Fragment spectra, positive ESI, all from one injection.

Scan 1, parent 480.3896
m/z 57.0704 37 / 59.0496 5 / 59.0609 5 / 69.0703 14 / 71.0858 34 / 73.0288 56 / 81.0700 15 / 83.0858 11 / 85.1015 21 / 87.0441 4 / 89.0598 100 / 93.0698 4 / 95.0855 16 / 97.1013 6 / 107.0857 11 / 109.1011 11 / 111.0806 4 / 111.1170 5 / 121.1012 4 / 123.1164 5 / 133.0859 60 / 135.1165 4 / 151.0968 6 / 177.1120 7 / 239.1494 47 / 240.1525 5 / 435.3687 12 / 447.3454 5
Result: Assigned ions: 239.1494 C10H23O6+, 73.0288 C3H5O2+, 71.0858 C5H11+, 57.0704 C4H9+. C25H54NO7+; most likely C25H50O7 as [M+NH4]+. No structure assigned. (p = 0.89). Retention time: 5.4 min.
Structure candidates for C25H50O7 [M+NH4]+, most likely first: CCCCCCCCCCCCCCOCCOCCOCCOCCOCCOC=O (in silico) 11% | CCCCCCCCCCCCCOCCOCCOCCOCCOCCOC(C)=O 5% | other 84%

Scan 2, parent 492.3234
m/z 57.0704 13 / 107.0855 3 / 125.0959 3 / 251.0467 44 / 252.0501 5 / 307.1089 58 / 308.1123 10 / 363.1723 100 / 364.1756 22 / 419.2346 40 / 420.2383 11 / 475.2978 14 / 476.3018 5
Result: [M+NH4]+ of C28H43O4P; best candidate, uncertain: bis(2,4-ditert-butylphenyl) hydrogen phosphate, CC(C)(C)c1ccc(OP(=O)(O)Oc2ccc(C(C)(C)C)cc2C(C)(C)C)c(C(C)(C)C)c1. (p = 0.63). Retention time: 5.4 min.
Structure candidates for C28H43O4P [M+NH4]+, most likely first: bis(2,4-ditert-butylphenyl) hydrogen phosphate, CC(C)(C)c1ccc(OP(=O)(O)Oc2ccc(C(C)(C)C)cc2C(C)(C)C)c(C(C)(C)C)c1 63% | bis(2,6-ditert-butylphenyl) hydrogen phosphate, CC(C)(C)c1cccc(C(C)(C)C)c1OP(=O)(O)Oc1c(C(C)(C)C)cccc1C(C)(C)C 4% | bis(3,5-ditert-butylphenyl) hydrogen phosphate, CC(C)(C)c1cc(OP(=O)(O)Oc2cc(C(C)(C)C)cc(C(C)(C)C)c2)cc(C(C)(C)C)c1 3% | other 30%

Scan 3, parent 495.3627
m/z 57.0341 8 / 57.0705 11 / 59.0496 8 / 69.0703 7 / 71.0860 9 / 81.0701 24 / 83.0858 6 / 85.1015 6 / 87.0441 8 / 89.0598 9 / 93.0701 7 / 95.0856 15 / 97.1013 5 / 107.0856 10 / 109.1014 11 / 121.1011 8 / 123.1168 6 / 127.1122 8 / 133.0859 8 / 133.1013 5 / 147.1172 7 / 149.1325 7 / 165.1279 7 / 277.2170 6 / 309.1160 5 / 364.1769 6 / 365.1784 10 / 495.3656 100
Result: Tentative composition C27H52NaO6+. Retention time: 5.4 min.

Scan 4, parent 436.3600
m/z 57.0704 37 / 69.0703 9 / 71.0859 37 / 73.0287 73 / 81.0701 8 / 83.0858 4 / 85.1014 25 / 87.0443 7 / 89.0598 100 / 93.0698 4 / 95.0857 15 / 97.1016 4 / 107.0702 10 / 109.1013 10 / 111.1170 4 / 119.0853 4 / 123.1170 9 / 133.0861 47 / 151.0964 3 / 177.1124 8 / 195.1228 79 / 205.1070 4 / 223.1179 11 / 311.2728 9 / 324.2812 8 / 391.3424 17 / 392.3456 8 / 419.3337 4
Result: C23H50NO6+; most likely C23H46O6 as [M+NH4]+. No structure assigned. (p = 0.88). Retention time: 5.4 min.
Structure candidates for C23H46O6 [M+NH4]+, most likely first: CCCCCCCCCCCCCCOCCOCCOCCOCCOC=O (in silico) 21% | other 79%

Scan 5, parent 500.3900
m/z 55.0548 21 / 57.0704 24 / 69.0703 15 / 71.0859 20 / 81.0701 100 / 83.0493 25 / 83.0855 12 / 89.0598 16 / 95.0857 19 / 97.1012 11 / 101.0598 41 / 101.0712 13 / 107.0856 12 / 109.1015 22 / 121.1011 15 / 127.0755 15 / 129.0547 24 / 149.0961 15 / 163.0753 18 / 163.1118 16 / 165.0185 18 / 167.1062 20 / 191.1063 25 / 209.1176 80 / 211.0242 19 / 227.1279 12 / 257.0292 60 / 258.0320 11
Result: Low-mass fragments fit 121.1011 C9H13+, 109.1015 C8H13+, 95.0857 C7H11+, 89.0598 C4H9O2+, 81.0701 C6H9+, 71.0859 C5H11+, 57.0704 C4H9+, 55.0548 C4H7+. Retention time: 5.4 min.

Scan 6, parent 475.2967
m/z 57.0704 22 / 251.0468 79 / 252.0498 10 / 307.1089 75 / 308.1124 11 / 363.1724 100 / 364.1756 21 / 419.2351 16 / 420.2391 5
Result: C28H44O4P+; most likely C28H43O4P as [M+H]+. No structure assigned. Class: Organic phosphoric acids and derivatives. (p = 0.90). Retention time: 5.4 min.
Structure candidates for C28H43O4P [M+H]+, most likely first: bis(2,4-ditert-butylphenyl) hydrogen phosphate, CC(C)(C)c1ccc(OP(=O)(O)Oc2ccc(C(C)(C)C)cc2C(C)(C)C)c(C(C)(C)C)c1 30% | bis(2,6-ditert-butylphenyl) hydrogen phosphate, CC(C)(C)c1cccc(C(C)(C)C)c1OP(=O)(O)Oc1c(C(C)(C)C)cccc1C(C)(C)C 7% | CC(C)(C)CC(C)(C)c1ccc(OP(=O)(O)Oc2ccc(C(C)(C)CC(C)(C)C)cc2)cc1 4% | bis(3,5-ditert-butylphenyl) hydrogen phosphate, CC(C)(C)c1cc(OP(=O)(O)Oc2cc(C(C)(C)C)cc(C(C)(C)C)c2)cc(C(C)(C)C)c1 3% | other 56%

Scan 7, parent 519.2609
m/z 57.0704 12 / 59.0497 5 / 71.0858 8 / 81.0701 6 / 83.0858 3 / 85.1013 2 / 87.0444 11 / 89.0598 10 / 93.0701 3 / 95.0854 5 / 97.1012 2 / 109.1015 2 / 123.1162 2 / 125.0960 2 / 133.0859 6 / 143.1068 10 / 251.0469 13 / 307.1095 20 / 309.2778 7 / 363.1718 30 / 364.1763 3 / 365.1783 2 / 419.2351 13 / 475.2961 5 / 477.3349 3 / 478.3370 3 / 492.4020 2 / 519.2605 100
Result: Low-mass fragments fit 95.0854 C7H11+, 89.0598 C4H9O2+, 87.0444 C4H7O2+, 83.0858 C6H11+, 81.0701 C6H9+, 71.0858 C5H11+, 59.0497 C3H7O+, 57.0704 C4H9+. Retention time: 5.4 min.

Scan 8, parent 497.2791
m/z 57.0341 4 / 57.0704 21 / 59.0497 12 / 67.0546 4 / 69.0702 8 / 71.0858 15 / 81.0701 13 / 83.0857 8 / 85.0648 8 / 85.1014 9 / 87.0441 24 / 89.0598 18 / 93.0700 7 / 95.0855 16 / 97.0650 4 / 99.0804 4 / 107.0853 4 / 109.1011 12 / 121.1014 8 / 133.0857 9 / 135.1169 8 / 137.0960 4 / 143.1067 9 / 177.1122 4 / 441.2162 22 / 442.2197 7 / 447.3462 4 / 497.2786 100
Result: C28H43NaO4P+; most likely C28H43O4P as [M+Na]+. No structure assigned. Another ion of the same compound would help confirm this. (p = 0.84). Retention time: 5.4 min.

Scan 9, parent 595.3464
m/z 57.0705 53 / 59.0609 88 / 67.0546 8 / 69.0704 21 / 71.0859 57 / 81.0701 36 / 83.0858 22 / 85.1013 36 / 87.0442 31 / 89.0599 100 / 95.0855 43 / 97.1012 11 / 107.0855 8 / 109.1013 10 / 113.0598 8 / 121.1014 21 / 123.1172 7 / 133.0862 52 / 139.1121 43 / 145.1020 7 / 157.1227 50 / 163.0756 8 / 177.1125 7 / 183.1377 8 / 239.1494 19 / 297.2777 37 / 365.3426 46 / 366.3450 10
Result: Low-mass fragments fit 157.1227 C9H17O2+, 95.0855 C7H11+, 89.0599 C4H9O2+, 85.1013 C6H13+, 81.0701 C6H9+, 71.0859 C5H11+, 59.0609 C2H7N2+, 57.0705 C4H9+. Retention time: 5.4 min.

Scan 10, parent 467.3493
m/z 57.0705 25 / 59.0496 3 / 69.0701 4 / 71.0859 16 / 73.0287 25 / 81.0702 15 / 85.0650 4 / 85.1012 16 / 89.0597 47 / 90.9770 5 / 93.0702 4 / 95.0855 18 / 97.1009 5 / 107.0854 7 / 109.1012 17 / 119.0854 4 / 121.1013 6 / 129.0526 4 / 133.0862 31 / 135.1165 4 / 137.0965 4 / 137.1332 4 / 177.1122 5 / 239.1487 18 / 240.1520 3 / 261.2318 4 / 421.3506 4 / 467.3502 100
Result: C29H48NaO3+; most likely C29H48O3 as [M+Na]+. No structure assigned. Another ion of the same compound would help confirm this. (p = 0.81). Retention time: 5.4 min.

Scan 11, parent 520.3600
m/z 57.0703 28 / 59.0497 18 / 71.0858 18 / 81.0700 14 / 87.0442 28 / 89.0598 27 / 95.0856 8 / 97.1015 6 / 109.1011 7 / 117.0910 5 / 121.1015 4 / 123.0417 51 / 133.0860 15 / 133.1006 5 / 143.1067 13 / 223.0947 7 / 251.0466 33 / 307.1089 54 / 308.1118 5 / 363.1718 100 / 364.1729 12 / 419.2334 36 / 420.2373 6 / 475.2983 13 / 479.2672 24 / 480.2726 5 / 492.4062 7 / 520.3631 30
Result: Low-mass fragments fit 109.1011 C8H13+, 95.0856 C7H11+, 89.0598 C4H9O2+, 87.0442 C4H7O2+, 81.0700 C6H9+, 71.0858 C5H11+, 59.0497 C3H7O+, 57.0703 C4H9+. Retention time: 5.5 min.

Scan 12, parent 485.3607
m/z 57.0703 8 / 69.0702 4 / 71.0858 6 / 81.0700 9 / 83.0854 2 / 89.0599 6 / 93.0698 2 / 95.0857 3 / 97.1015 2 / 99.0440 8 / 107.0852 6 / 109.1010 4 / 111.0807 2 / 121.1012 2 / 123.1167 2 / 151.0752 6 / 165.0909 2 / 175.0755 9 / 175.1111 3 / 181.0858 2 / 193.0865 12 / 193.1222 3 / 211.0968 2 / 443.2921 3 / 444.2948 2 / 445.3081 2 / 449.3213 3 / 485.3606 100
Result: Ranked ion formulas (unconfirmed): C31H49O4+ (score 0.47, explains 92%). Low-mass fragments fit 109.1010 C8H13+, 107.0852 C8H11+, 95.0857 C7H11+, 89.0599 C4H9O2+, 81.0700 C6H9+, 71.0858 C5H11+, 69.0702 C5H9+, 57.0703 C4H9+. Retention time: 5.5 min.

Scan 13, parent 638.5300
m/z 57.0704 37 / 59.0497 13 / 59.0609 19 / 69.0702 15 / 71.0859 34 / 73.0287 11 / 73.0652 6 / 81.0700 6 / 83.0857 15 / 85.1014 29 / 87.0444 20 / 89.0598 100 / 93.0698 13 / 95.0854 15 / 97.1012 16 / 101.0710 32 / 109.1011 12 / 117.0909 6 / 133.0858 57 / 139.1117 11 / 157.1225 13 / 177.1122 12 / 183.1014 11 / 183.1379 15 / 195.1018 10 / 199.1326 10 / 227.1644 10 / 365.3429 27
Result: Low-mass fragments fit 101.0710 C4H9N2O+, 97.1012 C7H13+, 89.0598 C4H9O2+, 87.0444 C4H7O2+, 85.1014 C6H13+, 71.0859 C5H11+, 59.0609 C2H7N2+, 57.0704 C4H9+. Retention time: 5.5 min.

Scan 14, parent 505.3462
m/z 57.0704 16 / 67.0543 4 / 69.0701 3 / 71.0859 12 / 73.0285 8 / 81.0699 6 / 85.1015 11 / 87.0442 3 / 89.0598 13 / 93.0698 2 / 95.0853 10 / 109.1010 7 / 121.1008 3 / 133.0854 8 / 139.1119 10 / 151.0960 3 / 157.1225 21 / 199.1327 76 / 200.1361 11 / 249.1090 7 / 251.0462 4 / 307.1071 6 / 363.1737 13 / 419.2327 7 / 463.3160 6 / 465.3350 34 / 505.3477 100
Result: Low-mass fragments fit 109.1010 C8H13+, 95.0853 C7H11+, 89.0598 C4H9O2+, 85.1015 C6H13+, 81.0699 C6H9+, 73.0285 C3H5O2+, 71.0859 C5H11+, 57.0704 C4H9+. Retention time: 5.5 min.

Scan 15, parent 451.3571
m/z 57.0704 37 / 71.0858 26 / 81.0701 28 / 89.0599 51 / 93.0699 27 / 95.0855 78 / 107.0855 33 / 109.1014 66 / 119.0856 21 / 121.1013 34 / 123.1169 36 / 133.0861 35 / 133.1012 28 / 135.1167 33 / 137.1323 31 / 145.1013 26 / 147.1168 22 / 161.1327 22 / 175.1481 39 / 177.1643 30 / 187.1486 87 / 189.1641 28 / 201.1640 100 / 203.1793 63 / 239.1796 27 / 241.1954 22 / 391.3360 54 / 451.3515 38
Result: Assigned ions: 201.1640 C15H21+, 187.1486 C14H19+. Likely methyl betulonate, C=C(C)C1CCC2(C(=O)OC)CCC3(C)C(CCC4C5(C)CCC(=O)C(C)(C)C5CCC43C)C12 (C31H48O3, [M+H-H2O]+). Class: Prenol lipids. (p = 0.71). Retention time: 5.5 min.
Structure candidates for C31H48O3 [M+H-H2O]+, most likely first: methyl betulonate, C=C(C)C1CCC2(C(=O)OC)CCC3(C)C(CCC4C5(C)CCC(=O)C(C)(C)C5CCC43C)C12 71% | other 29%

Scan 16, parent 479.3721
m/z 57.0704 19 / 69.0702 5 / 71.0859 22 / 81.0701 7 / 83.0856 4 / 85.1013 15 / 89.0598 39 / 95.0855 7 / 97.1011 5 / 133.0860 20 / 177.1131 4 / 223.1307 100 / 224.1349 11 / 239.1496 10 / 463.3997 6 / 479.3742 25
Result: Tentative composition C27H52NaO5+. (p = 0.78). Retention time: 5.5 min.

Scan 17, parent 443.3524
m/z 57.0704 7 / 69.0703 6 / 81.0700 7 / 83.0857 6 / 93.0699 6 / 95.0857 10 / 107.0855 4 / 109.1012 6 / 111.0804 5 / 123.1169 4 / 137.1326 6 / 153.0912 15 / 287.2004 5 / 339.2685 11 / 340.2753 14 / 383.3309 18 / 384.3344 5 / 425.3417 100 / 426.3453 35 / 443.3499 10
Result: Assigned ions: 425.3417 C29H45O2+, 383.3309 C27H43O+, 339.2685 C24H35O+, 153.0912 C9H13O2+. C29H47O3+; most likely C29H46O3 as [M+H]+. No structure assigned. (p = 0.83). Retention time: 5.5 min.
Structure candidates for C29H46O3 [M+H]+, most likely first: 7-Oxocholesteryl acetate, CC(=O)OC1CCC2(C)C(=CC(=O)C3C2CCC2(C)C(C(C)CCCC(C)C)CCC32)C1 24% | CC(=O)C1(O)CCC2(C)C(=CC(=O)C3C2CCC2(C)C(C(C)CCCC(C)C)CCC32)C1 4% | other 72%

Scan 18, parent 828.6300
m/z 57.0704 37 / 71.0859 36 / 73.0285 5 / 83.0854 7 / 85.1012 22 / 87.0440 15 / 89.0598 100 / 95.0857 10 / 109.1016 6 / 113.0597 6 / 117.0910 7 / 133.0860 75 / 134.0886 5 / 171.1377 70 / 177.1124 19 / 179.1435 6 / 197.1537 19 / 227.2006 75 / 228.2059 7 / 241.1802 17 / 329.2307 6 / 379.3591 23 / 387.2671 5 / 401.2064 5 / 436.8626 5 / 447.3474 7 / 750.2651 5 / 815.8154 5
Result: Low-mass fragments fit 109.1016 C8H13+, 95.0857 C7H11+, 89.0598 C4H9O2+, 87.0440 C4H7O2+, 85.1012 C6H13+, 83.0854 C6H11+, 71.0859 C5H11+, 57.0704 C4H9+. Retention time: 5.5 min.

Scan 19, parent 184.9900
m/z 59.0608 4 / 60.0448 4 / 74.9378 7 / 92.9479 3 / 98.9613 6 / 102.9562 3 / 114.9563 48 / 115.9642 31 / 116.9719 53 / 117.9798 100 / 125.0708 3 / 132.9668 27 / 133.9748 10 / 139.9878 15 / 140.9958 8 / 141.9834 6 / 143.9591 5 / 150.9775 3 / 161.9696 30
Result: Reads as inorganic or metal-containing ion. (p = 0.80). Retention time: 5.5 min.

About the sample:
Source: Homo sapiens
Acquired on: Q Exactive
Run details: material: arm skin swab; method: C18 reverse phase, positive ESI, Q Exactive; time: day 3; extract: ethanol-water (9:1)
